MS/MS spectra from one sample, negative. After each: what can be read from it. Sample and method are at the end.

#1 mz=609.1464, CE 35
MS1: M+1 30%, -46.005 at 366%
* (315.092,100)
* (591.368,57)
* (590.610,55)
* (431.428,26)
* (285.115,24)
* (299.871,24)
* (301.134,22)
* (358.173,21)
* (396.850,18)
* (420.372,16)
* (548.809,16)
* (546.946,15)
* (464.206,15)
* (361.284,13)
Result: Ion formula probably C27H29O16-. Much of the strong signal is not assigned to this ion. RT = 2795 s

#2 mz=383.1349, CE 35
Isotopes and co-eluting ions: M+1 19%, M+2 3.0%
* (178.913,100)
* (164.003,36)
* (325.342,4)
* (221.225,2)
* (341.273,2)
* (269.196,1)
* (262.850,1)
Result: Ion formula probably C18H23O9-. This scan alone may not settle the call. Much of the strong signal is not assigned to this ion. RT = 2795 s

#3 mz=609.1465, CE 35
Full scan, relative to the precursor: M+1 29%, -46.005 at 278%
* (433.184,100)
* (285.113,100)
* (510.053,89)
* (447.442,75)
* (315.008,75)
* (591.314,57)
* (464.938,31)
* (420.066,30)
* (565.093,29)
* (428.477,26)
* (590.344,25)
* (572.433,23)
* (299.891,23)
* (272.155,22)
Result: The ion is C27H29O16-. This scan alone may not settle the call. Much of the strong signal is not assigned to this ion. RT = 2797 s

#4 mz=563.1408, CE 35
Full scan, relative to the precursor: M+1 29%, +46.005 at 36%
* (269.031,100) C11H9O8-
* (431.158,18)
* (270.064,14)
* (443.125,4)
* (432.125,4)
* (311.104,4)
* (413.184,1)
Result: The ion is C26H27O14-. This scan alone may not settle the call. Confidence 0.97. RT = 2797 s.
Possible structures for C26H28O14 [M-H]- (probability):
  Apiin, O=c1cc(-c2ccc(O)cc2)oc2cc(OC3OC(CO)C(O)C(O)C3OC3OCC(O)(CO)C3O)cc(O)c12, p=0.12
  not listed, p=0.88

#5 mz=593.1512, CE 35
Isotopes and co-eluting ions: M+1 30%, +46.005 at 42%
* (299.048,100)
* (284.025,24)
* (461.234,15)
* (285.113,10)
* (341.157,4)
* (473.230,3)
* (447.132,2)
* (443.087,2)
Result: Ion formula probably C27H29O15-. This scan alone may not settle the call. RT = 2797 s

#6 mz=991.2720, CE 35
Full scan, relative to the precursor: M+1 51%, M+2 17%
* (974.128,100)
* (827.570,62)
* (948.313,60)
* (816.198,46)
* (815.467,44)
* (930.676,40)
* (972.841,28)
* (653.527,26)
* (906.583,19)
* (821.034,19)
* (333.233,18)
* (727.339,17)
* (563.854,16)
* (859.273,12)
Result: Ion formula probably C45H51O25-. Much of the strong signal is not assigned to this ion. RT = 2798 s

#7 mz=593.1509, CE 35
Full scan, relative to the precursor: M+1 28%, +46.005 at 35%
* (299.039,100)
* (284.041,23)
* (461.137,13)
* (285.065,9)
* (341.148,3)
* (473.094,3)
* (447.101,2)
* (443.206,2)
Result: Ion formula probably C27H29O15-. This scan alone may not settle the call. RT = 2800 s

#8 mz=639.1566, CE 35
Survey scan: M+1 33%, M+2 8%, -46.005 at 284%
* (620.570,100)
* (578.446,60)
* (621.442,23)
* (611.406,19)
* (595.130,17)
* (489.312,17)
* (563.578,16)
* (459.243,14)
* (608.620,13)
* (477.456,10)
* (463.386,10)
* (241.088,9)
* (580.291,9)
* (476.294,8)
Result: Ion formula probably C28H31O17-. Much of the strong signal is not assigned to this ion. RT = 2801 s

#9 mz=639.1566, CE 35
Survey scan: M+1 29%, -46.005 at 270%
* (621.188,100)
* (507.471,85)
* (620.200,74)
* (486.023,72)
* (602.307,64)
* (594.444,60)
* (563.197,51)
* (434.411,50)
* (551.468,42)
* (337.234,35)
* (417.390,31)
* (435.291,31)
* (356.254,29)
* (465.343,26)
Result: Ion formula probably C28H31O17-. Much of the strong signal is not assigned to this ion. RT = 2803 s

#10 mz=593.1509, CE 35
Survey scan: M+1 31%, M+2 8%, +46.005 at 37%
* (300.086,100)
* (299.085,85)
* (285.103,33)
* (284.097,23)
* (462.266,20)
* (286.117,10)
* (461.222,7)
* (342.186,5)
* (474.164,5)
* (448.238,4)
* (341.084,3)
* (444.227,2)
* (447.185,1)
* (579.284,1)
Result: Ion formula probably C27H29O15-. This scan alone may not settle the call. RT = 2803 s

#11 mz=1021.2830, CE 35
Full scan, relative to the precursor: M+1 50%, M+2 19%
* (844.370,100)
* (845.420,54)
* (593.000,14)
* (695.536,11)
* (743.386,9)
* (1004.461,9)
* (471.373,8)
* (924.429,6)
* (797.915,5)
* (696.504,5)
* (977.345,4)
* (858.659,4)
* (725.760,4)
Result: Ion formula probably C46H53O26-. This scan alone may not settle the call. Much of the strong signal is not assigned to this ion. RT = 2804 s

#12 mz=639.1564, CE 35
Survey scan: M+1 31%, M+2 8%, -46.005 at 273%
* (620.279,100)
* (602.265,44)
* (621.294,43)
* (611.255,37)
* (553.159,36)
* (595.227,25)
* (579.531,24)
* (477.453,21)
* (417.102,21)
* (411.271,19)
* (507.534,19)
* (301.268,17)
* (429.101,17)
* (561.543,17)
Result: The ion is C28H31O17-. Much of the strong signal is not assigned to this ion. RT = 2806 s

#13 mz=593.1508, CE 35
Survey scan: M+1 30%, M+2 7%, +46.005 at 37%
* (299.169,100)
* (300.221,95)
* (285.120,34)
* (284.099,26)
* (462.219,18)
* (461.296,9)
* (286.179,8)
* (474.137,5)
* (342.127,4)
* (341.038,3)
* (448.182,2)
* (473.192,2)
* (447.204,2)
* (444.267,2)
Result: Ion formula probably C27H29O15-. This scan alone may not settle the call. Much of the strong signal is not assigned to this ion. RT = 2806 s

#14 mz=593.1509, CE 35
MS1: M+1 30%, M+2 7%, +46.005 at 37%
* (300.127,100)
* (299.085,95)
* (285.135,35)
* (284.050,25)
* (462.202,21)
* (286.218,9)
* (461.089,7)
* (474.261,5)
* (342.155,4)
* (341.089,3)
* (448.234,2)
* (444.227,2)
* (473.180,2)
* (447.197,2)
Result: Ion formula probably C27H29O15-. This scan alone may not settle the call. RT = 2809 s

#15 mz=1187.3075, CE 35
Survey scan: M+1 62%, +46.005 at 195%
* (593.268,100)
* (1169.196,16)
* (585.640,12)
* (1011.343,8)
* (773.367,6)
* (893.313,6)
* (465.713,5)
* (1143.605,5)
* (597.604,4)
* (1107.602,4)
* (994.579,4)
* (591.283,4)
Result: Ion formula probably C54H59O30-. This scan alone may not settle the call. Much of the strong signal is not assigned to this ion. RT = 2809 s

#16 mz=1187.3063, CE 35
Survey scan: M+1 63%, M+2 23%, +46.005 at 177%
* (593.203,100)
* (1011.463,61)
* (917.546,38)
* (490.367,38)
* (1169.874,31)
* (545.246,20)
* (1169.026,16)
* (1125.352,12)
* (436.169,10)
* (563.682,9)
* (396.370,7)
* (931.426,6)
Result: Ion formula probably C54H59O30-. This scan alone may not settle the call. Much of the strong signal is not assigned to this ion. RT = 2812 s

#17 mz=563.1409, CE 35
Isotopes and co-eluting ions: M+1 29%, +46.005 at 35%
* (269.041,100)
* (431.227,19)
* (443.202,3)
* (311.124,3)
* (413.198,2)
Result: Ion formula probably C26H27O14-. Confidence 0.63. RT = 2814 s.
Possible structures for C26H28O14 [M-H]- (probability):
  Apiin, O=c1cc(-c2ccc(O)cc2)oc2cc(OC3OC(CO)C(O)C(O)C3OC3OCC(O)(CO)C3O)cc(O)c12, p=0.13
  not listed, p=0.87

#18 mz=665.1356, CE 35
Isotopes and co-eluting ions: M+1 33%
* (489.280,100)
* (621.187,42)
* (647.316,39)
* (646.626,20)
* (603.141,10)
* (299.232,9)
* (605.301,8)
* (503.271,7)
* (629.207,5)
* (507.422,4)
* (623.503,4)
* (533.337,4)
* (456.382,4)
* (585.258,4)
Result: Ion formula probably C29H29O18-. This scan alone may not settle the call. Much of the strong signal is not assigned to this ion. RT = 2814 s

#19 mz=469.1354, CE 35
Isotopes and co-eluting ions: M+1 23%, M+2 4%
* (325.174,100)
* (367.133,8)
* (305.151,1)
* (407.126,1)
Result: Ion formula probably C21H25O12-. This scan alone may not settle the call. Much of the strong signal is not assigned to this ion. RT = 2815 s

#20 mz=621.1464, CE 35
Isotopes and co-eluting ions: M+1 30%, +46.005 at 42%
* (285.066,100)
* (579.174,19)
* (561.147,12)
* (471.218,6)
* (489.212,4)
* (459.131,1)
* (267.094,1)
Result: Ion formula probably C28H29O16-. This scan alone may not settle the call. Much of the strong signal is not assigned to this ion. RT = 2815 s

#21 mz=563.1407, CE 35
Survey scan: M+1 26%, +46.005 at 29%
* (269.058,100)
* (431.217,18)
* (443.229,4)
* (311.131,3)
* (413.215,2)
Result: Ion formula probably C26H27O14-. This scan alone may not settle the call. Much of the strong signal is not assigned to this ion. RT = 2819 s

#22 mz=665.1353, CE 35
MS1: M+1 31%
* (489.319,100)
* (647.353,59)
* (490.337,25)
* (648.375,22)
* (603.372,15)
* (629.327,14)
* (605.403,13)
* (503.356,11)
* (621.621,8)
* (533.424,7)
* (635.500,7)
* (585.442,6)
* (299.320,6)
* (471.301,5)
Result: Ion formula probably C29H29O18-. This scan alone may not settle the call. Much of the strong signal is not assigned to this ion. RT = 2819 s

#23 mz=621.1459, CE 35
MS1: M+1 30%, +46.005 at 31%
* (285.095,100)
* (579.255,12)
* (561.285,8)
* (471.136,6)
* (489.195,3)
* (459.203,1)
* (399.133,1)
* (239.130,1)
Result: Ion formula probably C28H29O16-. This scan alone may not settle the call. RT = 2822 s

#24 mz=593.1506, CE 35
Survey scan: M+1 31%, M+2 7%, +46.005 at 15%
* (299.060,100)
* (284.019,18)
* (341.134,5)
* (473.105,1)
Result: Ion formula probably C27H29O15-. This scan alone may not settle the call. RT = 2826 s

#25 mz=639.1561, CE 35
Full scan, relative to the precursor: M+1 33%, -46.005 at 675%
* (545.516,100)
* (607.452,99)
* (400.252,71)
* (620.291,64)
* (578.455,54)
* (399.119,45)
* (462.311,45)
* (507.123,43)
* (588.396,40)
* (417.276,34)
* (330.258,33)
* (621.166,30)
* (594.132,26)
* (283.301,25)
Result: Ion formula probably C28H31O17-. Much of the strong signal is not assigned to this ion. RT = 2826 s

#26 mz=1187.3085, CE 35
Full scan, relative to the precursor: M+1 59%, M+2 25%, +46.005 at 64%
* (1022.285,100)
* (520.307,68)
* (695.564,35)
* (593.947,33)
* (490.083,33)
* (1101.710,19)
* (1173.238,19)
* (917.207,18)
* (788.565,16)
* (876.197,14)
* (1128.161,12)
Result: Ion formula probably C54H59O30-. Much of the strong signal is not assigned to this ion. RT = 2826 s

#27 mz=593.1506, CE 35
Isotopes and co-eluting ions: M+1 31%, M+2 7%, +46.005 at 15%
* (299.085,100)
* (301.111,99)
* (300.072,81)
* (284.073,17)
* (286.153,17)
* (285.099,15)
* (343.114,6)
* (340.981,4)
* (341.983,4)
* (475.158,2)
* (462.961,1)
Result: The ion is C27H29O15-. This scan alone may not settle the call. RT = 2827 s

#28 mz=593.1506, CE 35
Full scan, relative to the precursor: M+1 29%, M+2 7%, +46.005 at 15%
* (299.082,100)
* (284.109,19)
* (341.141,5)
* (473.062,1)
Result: The ion is C27H29O15-. This scan alone may not settle the call. Much of the strong signal is not assigned to this ion. RT = 2829 s

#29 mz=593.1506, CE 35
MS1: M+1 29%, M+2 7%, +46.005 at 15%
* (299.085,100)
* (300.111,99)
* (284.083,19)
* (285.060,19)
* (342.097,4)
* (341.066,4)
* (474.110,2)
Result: The ion is C27H29O15-. This scan alone may not settle the call. RT = 2829 s

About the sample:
Listed for the study as a whole: Petroselinum crispum, blank sample
Acquired on: LTQ-FT (Thermo Fisher Scientific)
Run details: organism: Petroselinum crispum; tissue: shoot; treatment: greenhouse grown, 34S labeled
Project: LC-MS analysis of parsley
Repository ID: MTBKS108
